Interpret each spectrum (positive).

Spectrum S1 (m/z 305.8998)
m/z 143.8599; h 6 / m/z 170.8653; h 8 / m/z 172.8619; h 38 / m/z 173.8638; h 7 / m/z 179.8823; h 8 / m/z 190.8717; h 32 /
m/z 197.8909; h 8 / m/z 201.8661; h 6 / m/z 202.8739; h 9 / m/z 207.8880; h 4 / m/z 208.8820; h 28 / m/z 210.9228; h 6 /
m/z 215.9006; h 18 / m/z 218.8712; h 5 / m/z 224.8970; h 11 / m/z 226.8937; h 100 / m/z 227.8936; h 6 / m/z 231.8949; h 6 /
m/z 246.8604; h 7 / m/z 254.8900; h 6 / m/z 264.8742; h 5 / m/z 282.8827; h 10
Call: Likely inorganic or metal-containing ion. Estimated probability 0.80. Eluted at 738 s.

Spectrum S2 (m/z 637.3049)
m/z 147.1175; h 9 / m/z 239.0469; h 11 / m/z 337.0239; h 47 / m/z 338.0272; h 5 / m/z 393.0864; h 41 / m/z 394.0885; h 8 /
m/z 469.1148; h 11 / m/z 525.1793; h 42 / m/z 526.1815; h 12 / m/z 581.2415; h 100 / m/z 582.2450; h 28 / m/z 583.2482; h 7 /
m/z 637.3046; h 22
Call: Ion formula probably C33H51O8P2+. Estimated probability 0.58. Eluted at 487 s.
Chance of each structure for C33H50O8P2 [M+H]+: CC(C)(C)c1ccc(OP2(=O)OCC3(CO2)COP(=O)(Oc2ccc(C(C)(C)C)cc2C(C)(C)C)OC3)c(C(C)(C)C)c1: 0.47; other: 0.53
Annotated peaks: m/z 147.1175 C11H15+; m/z 239.0469 C11H12O4P+; m/z 337.0239 C11H15O8P2+; m/z 393.0864 C15H23O8P2+; m/z 525.1793 C25H35O8P2+ loss of C8H16; m/z 581.2415 C29H43O8P2+ loss of C4H8; m/z 637.3046 C33H51O8P2+ precursor

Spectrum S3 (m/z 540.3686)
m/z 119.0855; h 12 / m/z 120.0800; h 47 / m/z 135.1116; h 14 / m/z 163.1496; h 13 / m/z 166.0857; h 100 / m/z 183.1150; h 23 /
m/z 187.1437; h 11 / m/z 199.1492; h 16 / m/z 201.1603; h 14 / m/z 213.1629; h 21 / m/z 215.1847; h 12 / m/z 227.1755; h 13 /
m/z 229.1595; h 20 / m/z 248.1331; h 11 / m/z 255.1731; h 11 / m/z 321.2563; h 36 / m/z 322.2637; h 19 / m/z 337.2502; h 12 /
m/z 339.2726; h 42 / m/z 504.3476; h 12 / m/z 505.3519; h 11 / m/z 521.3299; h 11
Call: [M+H]+ of C33H49NO5; probably Phe-DCA, CC(CCC(=O)NC(Cc1ccccc1)C(=O)O)C1CCC2C3CCC4CC(O)CCC4(C)C3CC(O)C12C or a near isomer. Eluted at 378 s.

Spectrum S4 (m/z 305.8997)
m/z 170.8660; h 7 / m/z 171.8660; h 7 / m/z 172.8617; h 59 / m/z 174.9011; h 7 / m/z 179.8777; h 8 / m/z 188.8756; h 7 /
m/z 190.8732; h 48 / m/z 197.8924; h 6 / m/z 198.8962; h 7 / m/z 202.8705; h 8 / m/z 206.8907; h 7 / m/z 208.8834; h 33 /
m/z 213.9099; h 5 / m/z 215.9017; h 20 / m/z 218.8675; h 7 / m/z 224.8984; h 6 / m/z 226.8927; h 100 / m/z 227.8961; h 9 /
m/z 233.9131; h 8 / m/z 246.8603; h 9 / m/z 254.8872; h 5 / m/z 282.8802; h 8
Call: Likely inorganic or metal-containing ion. Estimated probability 0.80. Eluted at 738 s.

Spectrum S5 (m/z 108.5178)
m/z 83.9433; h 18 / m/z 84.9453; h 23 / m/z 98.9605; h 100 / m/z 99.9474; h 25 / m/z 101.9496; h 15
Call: Likely inorganic or metal-containing ion. This scan alone may not settle the call. Estimated probability 0.78. Eluted at 732 s.

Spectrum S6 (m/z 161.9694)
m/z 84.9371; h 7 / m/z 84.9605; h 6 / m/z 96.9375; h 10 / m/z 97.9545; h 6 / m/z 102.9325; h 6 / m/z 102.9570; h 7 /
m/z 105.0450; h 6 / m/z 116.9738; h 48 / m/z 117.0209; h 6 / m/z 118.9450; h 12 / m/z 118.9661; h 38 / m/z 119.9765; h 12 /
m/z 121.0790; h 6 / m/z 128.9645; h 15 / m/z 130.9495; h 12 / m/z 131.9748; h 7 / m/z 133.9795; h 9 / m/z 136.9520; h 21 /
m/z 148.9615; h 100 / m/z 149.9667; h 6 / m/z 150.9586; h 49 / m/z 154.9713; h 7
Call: Likely inorganic or metal-containing ion. Estimated probability 0.80. Eluted at 732 s.

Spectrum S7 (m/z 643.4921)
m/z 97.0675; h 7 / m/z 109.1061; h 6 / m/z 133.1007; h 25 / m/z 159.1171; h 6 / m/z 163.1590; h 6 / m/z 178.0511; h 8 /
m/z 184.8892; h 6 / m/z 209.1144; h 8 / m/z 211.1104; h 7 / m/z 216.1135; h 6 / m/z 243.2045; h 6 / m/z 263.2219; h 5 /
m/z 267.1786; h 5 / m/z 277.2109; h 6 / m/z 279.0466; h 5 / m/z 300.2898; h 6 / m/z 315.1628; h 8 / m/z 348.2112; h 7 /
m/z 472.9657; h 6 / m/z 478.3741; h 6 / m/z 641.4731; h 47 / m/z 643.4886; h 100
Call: By mass alone: 159.1171 C12H15+, 133.1007 C10H13+. No formula scored well. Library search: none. Eluted at 593 s.

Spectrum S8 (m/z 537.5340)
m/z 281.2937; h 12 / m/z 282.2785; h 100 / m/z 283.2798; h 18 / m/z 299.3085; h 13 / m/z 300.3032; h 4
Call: Likely formula C34H68N2O2 ([M+H]+, ion C34H69N2O2+). This scan alone may not settle the call. Estimated probability 0.93. Eluted at 671 s.
Chance of each structure for C34H68N2O2 [M+H]+: N-[2-(hexadecanoylamino)ethyl]hexadecanamide, CCCCCCCCCCCCCCCC(=O)NCCNC(=O)CCCCCCCCCCCCCCC: 0.45; other: 0.55
Annotated peaks: m/z 282.2785 C18H36NO+

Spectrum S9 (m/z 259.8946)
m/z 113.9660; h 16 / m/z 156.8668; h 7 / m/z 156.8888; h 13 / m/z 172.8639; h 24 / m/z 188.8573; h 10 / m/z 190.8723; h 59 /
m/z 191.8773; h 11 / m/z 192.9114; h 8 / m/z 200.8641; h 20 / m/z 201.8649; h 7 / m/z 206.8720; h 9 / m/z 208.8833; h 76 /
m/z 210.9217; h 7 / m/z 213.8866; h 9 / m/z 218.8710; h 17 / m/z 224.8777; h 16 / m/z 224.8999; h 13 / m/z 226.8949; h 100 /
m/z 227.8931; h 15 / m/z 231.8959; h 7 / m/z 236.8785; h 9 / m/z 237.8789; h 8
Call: Likely inorganic or metal-containing ion. Estimated probability 0.80. Eluted at 734 s.

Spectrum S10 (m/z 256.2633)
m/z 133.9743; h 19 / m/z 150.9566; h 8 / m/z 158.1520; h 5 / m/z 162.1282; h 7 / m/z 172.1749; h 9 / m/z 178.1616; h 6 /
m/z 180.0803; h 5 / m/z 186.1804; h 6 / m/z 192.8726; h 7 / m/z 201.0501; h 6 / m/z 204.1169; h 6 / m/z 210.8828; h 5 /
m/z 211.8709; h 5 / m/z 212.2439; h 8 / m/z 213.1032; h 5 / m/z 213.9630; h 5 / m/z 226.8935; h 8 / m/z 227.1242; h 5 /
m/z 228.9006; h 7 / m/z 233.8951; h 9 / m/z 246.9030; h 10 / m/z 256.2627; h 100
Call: Ion formula probably C16H34NO+. This scan alone may not settle the call. Eluted at 463 s.

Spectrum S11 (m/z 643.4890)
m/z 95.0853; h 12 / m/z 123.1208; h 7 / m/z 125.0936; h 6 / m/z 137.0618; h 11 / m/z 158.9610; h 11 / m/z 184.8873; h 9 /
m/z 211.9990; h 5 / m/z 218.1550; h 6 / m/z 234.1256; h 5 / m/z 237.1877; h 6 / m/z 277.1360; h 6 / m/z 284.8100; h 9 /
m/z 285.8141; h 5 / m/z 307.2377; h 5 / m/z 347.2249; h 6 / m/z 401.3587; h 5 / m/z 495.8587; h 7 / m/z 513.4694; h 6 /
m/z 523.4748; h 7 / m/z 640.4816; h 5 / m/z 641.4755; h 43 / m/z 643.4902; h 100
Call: By mass alone: 95.0853 C7H11+. No formula scored well. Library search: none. Eluted at 595 s.

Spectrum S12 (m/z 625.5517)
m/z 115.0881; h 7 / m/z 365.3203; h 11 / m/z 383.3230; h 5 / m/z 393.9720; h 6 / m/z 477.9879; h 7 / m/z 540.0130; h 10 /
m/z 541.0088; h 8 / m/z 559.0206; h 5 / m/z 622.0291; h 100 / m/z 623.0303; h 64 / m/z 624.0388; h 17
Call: Composition C37H73N2O5+; not identified further. Some main peaks are unassigned, so the spectrum may be mixed. Eluted at 538 s.

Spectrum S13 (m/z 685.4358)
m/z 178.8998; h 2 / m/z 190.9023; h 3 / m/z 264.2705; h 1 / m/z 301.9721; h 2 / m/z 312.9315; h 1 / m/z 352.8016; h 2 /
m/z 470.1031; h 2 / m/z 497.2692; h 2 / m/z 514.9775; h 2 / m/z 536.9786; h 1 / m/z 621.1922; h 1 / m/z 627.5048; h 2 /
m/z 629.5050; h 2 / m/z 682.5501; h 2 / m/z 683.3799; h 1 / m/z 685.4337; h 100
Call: Ion formula probably C42H63NaO4P+. This scan alone may not settle the call. Eluted at 643 s.

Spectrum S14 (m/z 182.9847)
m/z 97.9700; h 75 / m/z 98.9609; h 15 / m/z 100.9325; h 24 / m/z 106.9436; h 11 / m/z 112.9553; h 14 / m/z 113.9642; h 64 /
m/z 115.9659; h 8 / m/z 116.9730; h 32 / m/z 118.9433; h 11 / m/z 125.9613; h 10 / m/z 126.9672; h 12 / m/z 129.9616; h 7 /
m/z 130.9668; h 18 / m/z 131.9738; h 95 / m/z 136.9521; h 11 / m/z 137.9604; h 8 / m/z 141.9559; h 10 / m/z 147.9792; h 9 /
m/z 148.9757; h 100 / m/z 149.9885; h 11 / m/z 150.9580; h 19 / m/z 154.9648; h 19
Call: Likely inorganic or metal-containing ion. Estimated probability 0.80. Eluted at 742 s.

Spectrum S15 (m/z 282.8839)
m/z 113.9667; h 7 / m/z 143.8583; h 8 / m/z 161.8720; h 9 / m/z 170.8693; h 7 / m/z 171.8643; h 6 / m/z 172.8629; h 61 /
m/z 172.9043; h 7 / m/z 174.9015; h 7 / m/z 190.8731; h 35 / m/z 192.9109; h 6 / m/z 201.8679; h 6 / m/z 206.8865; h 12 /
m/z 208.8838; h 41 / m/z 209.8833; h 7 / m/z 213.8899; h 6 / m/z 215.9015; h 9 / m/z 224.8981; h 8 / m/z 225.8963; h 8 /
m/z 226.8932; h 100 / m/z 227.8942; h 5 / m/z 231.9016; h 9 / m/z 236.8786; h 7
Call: Likely inorganic or metal-containing ion. Estimated probability 0.80. Eluted at 744 s.

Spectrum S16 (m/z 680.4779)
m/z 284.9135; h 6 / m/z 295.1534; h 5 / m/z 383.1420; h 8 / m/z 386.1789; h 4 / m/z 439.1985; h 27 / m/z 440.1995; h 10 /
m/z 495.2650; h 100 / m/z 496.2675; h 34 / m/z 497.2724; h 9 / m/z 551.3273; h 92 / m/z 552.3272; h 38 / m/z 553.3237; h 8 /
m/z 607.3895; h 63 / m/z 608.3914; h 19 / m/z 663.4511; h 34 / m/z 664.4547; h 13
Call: Likely Tris(2,4-di-tert-butylphenyl)phosphate, CC(C)(C)c1ccc(OP(=O)(Oc2ccc(C(C)(C)C)cc2C(C)(C)C)Oc2ccc(C(C)(C)C)cc2C(C)(C)C)c(C(C)(C)C)c1 (C42H63O4P, [M+NH4]+). Estimated probability 0.79. Eluted at 646 s.
Chance of each structure for C42H63O4P [M+NH4]+: Tris(2,4-di-tert-butylphenyl)phosphate, CC(C)(C)c1ccc(OP(=O)(Oc2ccc(C(C)(C)C)cc2C(C)(C)C)Oc2ccc(C(C)(C)C)cc2C(C)(C)C)c(C(C)(C)C)c1: 0.79; other: 0.21
Annotated peaks: m/z 383.1420 C22H24O4P+; m/z 495.2650 C30H40O4P+ loss of C12H27N; m/z 551.3273 C34H48O4P+ loss of C8H19N; m/z 607.3895 C38H56O4P+ loss of C4H11N

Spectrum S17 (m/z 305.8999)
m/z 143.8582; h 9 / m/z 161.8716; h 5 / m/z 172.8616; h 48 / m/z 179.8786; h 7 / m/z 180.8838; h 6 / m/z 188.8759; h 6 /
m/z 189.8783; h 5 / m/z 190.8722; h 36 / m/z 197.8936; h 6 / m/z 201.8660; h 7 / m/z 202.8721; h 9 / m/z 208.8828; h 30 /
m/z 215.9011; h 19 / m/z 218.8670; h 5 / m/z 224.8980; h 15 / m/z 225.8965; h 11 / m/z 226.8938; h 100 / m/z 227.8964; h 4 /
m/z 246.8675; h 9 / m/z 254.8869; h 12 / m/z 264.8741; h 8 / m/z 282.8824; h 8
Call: Likely inorganic or metal-containing ion. Estimated probability 0.80. Eluted at 746 s.

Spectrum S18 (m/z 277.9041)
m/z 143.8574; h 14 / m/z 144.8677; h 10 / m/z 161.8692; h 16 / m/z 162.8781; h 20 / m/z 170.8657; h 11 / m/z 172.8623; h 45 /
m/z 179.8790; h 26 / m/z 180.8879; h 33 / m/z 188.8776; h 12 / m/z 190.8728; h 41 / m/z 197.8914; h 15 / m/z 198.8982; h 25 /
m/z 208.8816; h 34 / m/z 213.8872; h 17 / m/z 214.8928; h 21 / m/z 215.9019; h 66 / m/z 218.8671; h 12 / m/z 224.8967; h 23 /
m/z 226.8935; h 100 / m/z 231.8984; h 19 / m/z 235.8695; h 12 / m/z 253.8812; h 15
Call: Likely inorganic or metal-containing ion. Estimated probability 0.80. Eluted at 749 s.

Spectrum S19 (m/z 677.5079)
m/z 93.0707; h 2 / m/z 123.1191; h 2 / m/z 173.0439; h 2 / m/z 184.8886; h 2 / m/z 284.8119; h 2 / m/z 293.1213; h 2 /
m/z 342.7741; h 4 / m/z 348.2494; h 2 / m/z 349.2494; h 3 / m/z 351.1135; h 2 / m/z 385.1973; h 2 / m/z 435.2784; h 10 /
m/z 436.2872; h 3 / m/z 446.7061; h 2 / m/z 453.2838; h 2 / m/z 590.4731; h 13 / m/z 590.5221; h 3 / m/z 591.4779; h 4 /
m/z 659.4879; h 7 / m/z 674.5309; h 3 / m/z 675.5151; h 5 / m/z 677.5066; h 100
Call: Composition C37H70N2NaO7+; not identified further. This scan alone may not settle the call. Eluted at 597 s.

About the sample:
Organism: Mus musculus
MS platform: impact
Sample: material: caecum tissue; method: C18 RP-UHPLC, Bruker Maxis Impact, positive ESI; extract: methanol-water (1:1); health: healthy
Dataset: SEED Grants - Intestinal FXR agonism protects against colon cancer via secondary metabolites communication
